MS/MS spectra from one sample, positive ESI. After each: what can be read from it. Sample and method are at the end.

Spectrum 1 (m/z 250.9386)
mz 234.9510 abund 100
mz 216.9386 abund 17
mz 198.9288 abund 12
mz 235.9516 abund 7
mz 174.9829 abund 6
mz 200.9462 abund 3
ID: Likely inorganic or metal-containing ion. RT = 0.2 min

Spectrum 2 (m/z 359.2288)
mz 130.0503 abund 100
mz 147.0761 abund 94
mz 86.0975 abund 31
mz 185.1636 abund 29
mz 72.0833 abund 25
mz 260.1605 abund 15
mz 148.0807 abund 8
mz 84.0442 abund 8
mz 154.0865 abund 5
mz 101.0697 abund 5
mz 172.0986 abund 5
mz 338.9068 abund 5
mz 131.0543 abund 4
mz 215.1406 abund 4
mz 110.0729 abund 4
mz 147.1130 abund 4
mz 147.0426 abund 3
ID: C16H31N4O5+; most likely C16H30N4O5 as [M+H]+. No structure assigned. Likely class: Polypeptides. RT = 2.2 min.
Peak assignments: 260.1605: C11H22N3O4+ loss of C5H9NO; 154.0865: C8H12NO2+; 147.0761: C5H11N2O3+; 130.0503: C5H8NO3+; 84.0442: C4H6NO+
Structure candidates for C16H30N4O5 [M+H]+, most likely first: Val-Leu-Gln, CC(C)CC(NC(=O)C(N)C(C)C)C(=O)NC(CCC(N)=O)C(=O)O, p=0.21; Val-Ile-Gln, CCC(C)C(NC(=O)C(N)C(C)C)C(=O)NC(CCC(N)=O)C(=O)O, p=0.12; something else, p=0.67

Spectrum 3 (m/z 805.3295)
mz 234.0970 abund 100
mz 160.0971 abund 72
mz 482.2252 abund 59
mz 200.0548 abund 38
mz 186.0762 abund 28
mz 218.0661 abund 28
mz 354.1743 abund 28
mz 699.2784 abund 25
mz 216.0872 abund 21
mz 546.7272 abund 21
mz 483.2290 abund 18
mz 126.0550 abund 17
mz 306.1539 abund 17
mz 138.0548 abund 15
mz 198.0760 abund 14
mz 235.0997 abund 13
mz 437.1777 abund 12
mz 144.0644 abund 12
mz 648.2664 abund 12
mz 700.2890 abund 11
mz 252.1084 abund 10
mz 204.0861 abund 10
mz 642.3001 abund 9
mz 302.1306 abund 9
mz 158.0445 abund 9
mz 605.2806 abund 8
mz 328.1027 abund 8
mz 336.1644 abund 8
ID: By mass alone: 160.0971 C7H14NO3+, 138.0548 C7H8NO2+, 126.0550 C6H8NO2+. RT = 2.4 min

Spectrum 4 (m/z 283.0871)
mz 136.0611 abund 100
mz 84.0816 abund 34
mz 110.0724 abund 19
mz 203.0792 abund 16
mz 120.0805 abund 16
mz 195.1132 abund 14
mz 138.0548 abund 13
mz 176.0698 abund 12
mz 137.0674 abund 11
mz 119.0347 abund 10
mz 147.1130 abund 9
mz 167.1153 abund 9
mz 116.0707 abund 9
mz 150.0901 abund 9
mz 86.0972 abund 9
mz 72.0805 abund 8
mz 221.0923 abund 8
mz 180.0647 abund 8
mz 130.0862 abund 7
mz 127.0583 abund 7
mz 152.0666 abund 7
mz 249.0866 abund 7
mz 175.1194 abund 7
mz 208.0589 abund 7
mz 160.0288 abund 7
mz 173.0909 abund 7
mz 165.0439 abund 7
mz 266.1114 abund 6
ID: By mass alone: 138.0548 C7H8NO2+, 130.0862 C6H12NO2+, 116.0707 C5H10NO2+, 72.0805 C4H10N+. RT = 2.7 min

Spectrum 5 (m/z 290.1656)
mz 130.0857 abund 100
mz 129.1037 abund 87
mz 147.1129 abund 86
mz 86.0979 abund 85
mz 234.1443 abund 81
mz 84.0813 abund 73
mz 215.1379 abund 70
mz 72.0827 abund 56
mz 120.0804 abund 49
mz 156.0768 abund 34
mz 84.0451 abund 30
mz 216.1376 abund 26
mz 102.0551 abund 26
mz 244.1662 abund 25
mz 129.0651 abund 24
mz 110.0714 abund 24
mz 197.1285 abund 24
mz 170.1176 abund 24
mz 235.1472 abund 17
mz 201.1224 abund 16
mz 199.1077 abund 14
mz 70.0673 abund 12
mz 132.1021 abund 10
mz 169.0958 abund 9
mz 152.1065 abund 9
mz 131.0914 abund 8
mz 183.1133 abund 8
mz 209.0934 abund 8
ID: By mass alone: 156.0768 C6H10N3O2+, 147.1129 C6H15N2O2+, 110.0714 C5H8N3+, 84.0813 C5H10N+. Often a marker: 110.0714 (histidine immonium), 84.0813 (lysine or pipecolate immonium); isomers are possible. RT = 2.7 min

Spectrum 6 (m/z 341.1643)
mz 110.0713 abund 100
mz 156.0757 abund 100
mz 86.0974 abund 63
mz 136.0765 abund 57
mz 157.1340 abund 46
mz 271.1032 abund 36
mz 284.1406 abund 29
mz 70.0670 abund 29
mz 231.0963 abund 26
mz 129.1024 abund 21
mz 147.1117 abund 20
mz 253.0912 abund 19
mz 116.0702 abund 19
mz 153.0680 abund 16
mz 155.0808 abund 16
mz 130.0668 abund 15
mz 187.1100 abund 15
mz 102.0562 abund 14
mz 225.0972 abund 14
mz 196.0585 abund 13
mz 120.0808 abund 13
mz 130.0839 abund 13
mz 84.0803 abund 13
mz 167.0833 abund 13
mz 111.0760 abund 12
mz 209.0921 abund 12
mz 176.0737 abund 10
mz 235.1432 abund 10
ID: By mass alone: 157.1340 C8H17N2O+, 129.1024 C6H13N2O+, 116.0702 C5H10NO2+, 110.0713 C5H8N3+, 84.0803 C5H10N+. Often a marker: 110.0713 (histidine immonium); isomers are possible. RT = 2.7 min

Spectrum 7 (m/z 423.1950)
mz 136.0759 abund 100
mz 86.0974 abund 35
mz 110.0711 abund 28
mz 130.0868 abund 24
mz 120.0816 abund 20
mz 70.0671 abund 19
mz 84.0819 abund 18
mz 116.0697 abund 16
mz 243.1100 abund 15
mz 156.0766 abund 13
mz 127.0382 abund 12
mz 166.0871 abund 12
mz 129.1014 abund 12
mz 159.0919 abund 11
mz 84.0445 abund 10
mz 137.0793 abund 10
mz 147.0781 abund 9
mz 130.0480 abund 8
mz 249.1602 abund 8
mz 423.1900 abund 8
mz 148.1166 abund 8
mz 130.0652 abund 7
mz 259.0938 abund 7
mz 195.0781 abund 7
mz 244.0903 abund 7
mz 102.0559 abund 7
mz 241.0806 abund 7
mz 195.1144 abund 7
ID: By mass alone: 159.0919 C10H11N2+, 156.0766 C6H10N3O2+, 136.0759 C8H10NO+, 130.0868 C6H12NO2+, 130.0652 C9H8N+, 110.0711 C5H8N3+, 84.0445 C4H6NO+. Often a marker: 136.0759 (tyrosine immonium), 110.0711 (histidine immonium); isomers are possible. RT = 2.8 min

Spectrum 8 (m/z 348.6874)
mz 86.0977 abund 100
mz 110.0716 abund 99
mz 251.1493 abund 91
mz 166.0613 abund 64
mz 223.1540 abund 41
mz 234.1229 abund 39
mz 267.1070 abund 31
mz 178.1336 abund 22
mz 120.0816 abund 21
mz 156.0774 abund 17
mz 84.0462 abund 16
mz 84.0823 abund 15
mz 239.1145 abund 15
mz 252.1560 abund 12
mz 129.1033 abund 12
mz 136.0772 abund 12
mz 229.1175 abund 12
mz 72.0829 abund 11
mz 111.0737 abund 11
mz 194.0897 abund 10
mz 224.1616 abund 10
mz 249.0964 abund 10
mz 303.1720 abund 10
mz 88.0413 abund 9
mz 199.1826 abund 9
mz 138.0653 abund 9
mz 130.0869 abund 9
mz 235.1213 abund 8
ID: By mass alone: 130.0869 C6H12NO2+, 110.0716 C5H8N3+. Often a marker: 110.0716 (histidine immonium); isomers are possible. RT = 2.9 min

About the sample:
Source: Mus musculus
Instrument: maXis
Study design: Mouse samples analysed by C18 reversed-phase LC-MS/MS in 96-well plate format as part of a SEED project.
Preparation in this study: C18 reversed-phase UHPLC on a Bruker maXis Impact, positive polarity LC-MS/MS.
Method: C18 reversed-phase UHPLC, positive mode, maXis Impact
Dataset: SEED - select analysis files
